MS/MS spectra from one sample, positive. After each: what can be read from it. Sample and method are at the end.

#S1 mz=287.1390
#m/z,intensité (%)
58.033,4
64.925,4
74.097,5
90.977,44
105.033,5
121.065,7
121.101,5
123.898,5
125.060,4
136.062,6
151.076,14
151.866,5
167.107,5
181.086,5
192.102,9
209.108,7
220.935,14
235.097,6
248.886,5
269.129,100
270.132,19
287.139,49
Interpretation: Likely formula C16H18N2O3 ([M+H]+, ion C16H19N2O3+). Retention time: 135 s.
Fragment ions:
74.097: C4H12N+
105.033: C7H5O+
121.065: C8H9O+
121.101: C9H13+
125.060: C7H9O2+
151.076: C9H11O2+
167.107: C10H15O2+
181.086: C10H13O3+
192.102: C11H14NO2+
209.108: C14H13N2+
269.129: C16H17N2O2+
287.139: C16H19N2O3+ (precursor)

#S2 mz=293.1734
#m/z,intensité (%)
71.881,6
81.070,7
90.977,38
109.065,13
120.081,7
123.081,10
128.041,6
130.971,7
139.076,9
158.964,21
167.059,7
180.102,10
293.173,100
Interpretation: Fragments with one fitting formula: 139.076 C8H11O2+, 123.081 C8H11O+, 120.081 C8H10N+, 109.065 C7H9O+, 81.070 C6H9+. Possible markers: 120.081 (phenylalanine immonium). Retention time: 174 s.

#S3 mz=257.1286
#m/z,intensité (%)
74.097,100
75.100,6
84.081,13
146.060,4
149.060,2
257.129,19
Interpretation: Ion formula C15H17N2O2+; adduct and structure open. A better scan would help confirm this. Retention time: 183 s.

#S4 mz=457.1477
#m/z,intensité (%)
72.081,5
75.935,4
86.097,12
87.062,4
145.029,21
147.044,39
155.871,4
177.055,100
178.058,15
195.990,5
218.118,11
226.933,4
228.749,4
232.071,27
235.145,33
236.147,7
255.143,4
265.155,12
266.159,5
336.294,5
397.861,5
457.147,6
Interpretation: Fragments with one fitting formula: 86.097 C5H12N+, 72.081 C4H10N+. Retention time: 186 s.

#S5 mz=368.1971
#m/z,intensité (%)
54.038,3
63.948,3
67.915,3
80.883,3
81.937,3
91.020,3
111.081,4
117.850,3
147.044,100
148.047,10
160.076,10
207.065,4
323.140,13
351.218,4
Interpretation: Precursor loses C2H7N to 323.140. Candidate ion formulas, none certain: C21H26N3O3+, score 0.67. The first would be C21H25N3O3 as [M+H]+. If C21H26N3O3+: fragments: 323.140 C19H19N2O3+, 160.076 C10H10NO+, 147.044 C9H7O2+, 111.081 C7H11O+. Retention time: 187 s.

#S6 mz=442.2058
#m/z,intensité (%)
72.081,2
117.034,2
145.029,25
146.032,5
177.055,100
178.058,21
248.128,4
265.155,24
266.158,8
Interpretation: Tentatively Diferuloyl putrescine, COc1cc(C=CC(=O)NCCCCNC(=O)C=Cc2ccc(O)c(OC)c2)ccc1O (C24H28N2O6, [M+H]+). Likely class: Cinnamic acids and derivatives. The selected precursor is its M+1 isotope peak. Retention time: 195 s.

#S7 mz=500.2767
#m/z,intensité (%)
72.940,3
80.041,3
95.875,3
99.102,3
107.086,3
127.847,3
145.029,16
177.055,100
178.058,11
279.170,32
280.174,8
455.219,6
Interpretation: Best ion formula, uncertain: C27H38N3O6+. Retention time: 202 s.
Fragment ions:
145.029: C9H5O2+
177.055: C10H9O3+
279.170: C15H23N2O3+
455.219: C25H31N2O6+

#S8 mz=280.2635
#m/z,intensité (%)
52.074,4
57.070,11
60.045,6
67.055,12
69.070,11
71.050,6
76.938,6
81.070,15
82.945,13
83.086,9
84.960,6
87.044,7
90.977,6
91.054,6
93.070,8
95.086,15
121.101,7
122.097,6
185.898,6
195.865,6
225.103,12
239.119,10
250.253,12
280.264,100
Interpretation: Likely formula C18H33NO ([M+H]+, ion C18H34NO+). Retention time: 274 s.
Fragment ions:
57.070: C4H9+
60.045: C2H6NO+
67.055: C5H7+
69.070: C5H9+
71.050: C4H7O+
81.070: C6H9+
83.086: C6H11+
91.054: C7H7+
93.070: C7H9+
95.086: C7H11+
121.101: C9H13+
122.097: C8H12N+
250.253: C17H32N+
280.264: C18H34NO+ (precursor)

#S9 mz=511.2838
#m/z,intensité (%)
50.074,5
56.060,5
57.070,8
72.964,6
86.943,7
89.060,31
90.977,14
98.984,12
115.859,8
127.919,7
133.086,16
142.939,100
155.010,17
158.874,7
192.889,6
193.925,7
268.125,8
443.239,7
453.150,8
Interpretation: Fragments with one fitting formula: 133.086 C6H13O3+, 89.060 C4H9O2+, 57.070 C4H9+. Possible markers: 133.086 (polyethylene glycol unit), 89.060 (polyethylene glycol unit). Retention time: 339 s.

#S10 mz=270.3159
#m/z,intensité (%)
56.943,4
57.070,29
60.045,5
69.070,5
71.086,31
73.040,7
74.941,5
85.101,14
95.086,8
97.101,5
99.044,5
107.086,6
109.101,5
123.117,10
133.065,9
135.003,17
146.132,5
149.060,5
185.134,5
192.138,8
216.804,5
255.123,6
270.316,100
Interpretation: Ion formula C18H40N+; adduct and structure open. Retention time: 342 s.

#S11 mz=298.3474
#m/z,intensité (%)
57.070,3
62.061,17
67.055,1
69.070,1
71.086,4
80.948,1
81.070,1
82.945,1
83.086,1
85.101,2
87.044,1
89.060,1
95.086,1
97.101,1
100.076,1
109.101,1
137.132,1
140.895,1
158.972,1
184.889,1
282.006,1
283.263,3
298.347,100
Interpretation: Best ion formula, uncertain: C20H44N+. A better scan would help confirm this. Retention time: 358 s.

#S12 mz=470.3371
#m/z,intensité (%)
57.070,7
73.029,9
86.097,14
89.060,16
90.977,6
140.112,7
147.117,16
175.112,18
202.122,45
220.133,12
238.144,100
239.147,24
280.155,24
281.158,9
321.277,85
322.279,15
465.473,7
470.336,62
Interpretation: Fragments with one fitting formula: 147.117 C11H15+, 89.060 C4H9O2+, 86.097 C5H12N+, 73.029 C3H5O2+. Possible markers: 89.060 (polyethylene glycol unit). Retention time: 372 s.

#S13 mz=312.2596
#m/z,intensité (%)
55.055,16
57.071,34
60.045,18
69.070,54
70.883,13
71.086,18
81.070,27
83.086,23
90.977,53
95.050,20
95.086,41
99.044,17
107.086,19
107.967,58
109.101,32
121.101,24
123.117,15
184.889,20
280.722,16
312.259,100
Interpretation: Fragments with one fitting formula: 109.101 C8H13+, 107.086 C8H11+, 99.044 C5H7O2+, 95.086 C7H11+, 95.050 C6H7O+, 83.086 C6H11+, 81.070 C6H9+, 71.086 C5H11+, 69.070 C5H9+, 60.045 C2H6NO+. Retention time: 373 s.

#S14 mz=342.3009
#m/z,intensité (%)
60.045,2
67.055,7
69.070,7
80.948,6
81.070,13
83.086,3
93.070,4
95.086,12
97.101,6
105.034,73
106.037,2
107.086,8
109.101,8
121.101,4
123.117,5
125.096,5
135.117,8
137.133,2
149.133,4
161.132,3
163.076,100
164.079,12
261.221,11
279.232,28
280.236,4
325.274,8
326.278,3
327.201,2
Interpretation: Best ion formula, uncertain: C20H40NO3+. Retention time: 402 s.
Fragment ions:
67.055: C5H7+
69.070: C5H9+
81.070: C6H9+
93.070: C7H9+
95.086: C7H11+
97.101: C7H13+
105.034: C7H5O+
107.086: C8H11+
109.101: C8H13+
123.117: C9H15+
125.096: C8H13O+
135.117: C10H15+
261.221: C18H29O+
279.232: C18H31O2+
325.274: C20H37O3+

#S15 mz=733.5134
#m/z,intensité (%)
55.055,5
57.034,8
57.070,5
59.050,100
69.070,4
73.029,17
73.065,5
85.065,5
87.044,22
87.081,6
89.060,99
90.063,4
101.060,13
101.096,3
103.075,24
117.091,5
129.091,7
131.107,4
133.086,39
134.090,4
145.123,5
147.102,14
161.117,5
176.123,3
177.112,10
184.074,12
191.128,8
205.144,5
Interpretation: Fragments with one fitting formula: 161.117 C8H17O3+, 147.102 C7H15O3+, 133.086 C6H13O3+, 129.091 C7H13O2+, 103.075 C5H11O2+, 101.060 C5H9O2+, 89.060 C4H9O2+, 87.081 C5H11O+, 87.044 C4H7O2+, 73.029 C3H5O2+, 59.050 C3H7O+, 57.070 C4H9+, 57.034 C3H5O+. Possible markers: 133.086 (polyethylene glycol unit), 89.060 (polyethylene glycol unit). Candidate ion formulas, none certain: C38H74N2O9P+, score 0.25. Retention time: 425 s.

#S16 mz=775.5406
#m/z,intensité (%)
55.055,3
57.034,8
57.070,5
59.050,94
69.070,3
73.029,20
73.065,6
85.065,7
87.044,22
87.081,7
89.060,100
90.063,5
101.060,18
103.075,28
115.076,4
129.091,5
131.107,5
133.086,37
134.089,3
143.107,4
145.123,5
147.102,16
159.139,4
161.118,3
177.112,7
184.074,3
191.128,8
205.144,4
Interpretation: Fragments with one fitting formula: 147.102 C7H15O3+, 145.123 C8H17O2+, 133.086 C6H13O3+, 131.107 C7H15O2+, 103.075 C5H11O2+, 101.060 C5H9O2+, 89.060 C4H9O2+, 87.081 C5H11O+, 87.044 C4H7O2+, 85.065 C5H9O+, 73.065 C4H9O+, 73.029 C3H5O2+, 59.050 C3H7O+, 57.034 C3H5O+. Possible markers: 133.086 (polyethylene glycol unit), 89.060 (polyethylene glycol unit). Retention time: 427 s.

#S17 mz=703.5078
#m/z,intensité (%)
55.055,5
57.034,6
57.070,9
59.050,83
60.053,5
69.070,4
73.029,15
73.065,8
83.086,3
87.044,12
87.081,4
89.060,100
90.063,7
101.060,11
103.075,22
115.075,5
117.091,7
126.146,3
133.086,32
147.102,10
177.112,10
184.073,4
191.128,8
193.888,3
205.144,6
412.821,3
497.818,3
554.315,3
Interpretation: Fragments with one fitting formula: 147.102 C7H15O3+, 133.086 C6H13O3+, 117.091 C6H13O2+, 103.075 C5H11O2+, 101.060 C5H9O2+, 89.060 C4H9O2+, 87.044 C4H7O2+, 73.065 C4H9O+, 73.029 C3H5O2+, 59.050 C3H7O+, 57.070 C4H9+, 57.034 C3H5O+, 55.055 C4H7+. Possible markers: 133.086 (polyethylene glycol unit), 89.060 (polyethylene glycol unit). Retention time: 429 s.

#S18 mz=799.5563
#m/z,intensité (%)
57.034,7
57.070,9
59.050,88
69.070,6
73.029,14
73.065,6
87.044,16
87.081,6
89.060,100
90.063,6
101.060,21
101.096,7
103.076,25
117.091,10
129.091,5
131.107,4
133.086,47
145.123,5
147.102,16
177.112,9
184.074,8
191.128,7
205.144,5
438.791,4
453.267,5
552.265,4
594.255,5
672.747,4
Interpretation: Fragments with one fitting formula: 147.102 C7H15O3+, 133.086 C6H13O3+, 117.091 C6H13O2+, 103.076 C5H11O2+, 101.096 C6H13O+, 101.060 C5H9O2+, 89.060 C4H9O2+, 87.081 C5H11O+, 87.044 C4H7O2+, 73.065 C4H9O+, 73.029 C3H5O2+, 69.070 C5H9+, 59.050 C3H7O+, 57.070 C4H9+, 57.034 C3H5O+. Possible markers: 133.086 (polyethylene glycol unit), 89.060 (polyethylene glycol unit). Retention time: 431 s.

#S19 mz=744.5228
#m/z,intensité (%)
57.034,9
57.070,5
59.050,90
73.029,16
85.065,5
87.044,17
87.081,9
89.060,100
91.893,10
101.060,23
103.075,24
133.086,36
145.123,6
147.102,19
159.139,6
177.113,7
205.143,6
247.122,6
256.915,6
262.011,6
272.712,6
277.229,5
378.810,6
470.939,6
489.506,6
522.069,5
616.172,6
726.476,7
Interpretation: Fragments with one fitting formula: 147.102 C7H15O3+, 145.123 C8H17O2+, 133.086 C6H13O3+, 103.075 C5H11O2+, 101.060 C5H9O2+, 89.060 C4H9O2+, 87.081 C5H11O+, 87.044 C4H7O2+, 85.065 C5H9O+, 73.029 C3H5O2+, 59.050 C3H7O+, 57.070 C4H9+, 57.034 C3H5O+. Possible markers: 133.086 (polyethylene glycol unit), 89.060 (polyethylene glycol unit). Retention time: 439 s.

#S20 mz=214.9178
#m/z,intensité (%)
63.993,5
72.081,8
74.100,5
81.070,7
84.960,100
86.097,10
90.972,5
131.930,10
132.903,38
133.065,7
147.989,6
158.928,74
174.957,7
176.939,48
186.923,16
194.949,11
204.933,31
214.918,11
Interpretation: Reads as inorganic or metal-containing ion. Retention time: 504 s.

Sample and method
Sample origin: Mus musculus
MS platform: Q Exactive
Material: feces
Method: C18 positive mode DDA Q Exactive
Study: Maternal Infant Mouse Antibiotics
Repository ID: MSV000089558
